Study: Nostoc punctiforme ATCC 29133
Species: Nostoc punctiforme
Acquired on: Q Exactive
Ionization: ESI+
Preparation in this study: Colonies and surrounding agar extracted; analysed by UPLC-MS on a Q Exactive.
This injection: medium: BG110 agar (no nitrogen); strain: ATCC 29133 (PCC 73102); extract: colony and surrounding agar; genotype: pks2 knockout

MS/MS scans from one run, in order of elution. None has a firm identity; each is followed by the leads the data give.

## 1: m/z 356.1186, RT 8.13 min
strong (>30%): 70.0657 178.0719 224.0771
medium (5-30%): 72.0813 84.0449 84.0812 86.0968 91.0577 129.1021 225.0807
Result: Small ions: 86.0968 C5H12N+, 84.0812 C5H10N+, 84.0449 C4H6NO+, 72.0813 C4H10N+, 70.0657 C4H8N+. Commonly read as 86.0968 (leucine or isoleucine immonium), 70.0657 (proline immonium), though other structures fit.

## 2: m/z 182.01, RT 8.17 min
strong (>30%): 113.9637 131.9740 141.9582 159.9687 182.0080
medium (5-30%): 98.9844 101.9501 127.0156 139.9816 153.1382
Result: Reads as inorganic or metal-containing ion. Estimated probability 0.65.

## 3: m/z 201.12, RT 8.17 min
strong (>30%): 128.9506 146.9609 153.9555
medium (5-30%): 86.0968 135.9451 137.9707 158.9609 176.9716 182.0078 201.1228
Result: Small ions: 86.0968 C5H12N+. Commonly read as 86.0968 (leucine or isoleucine immonium), though other structures fit.
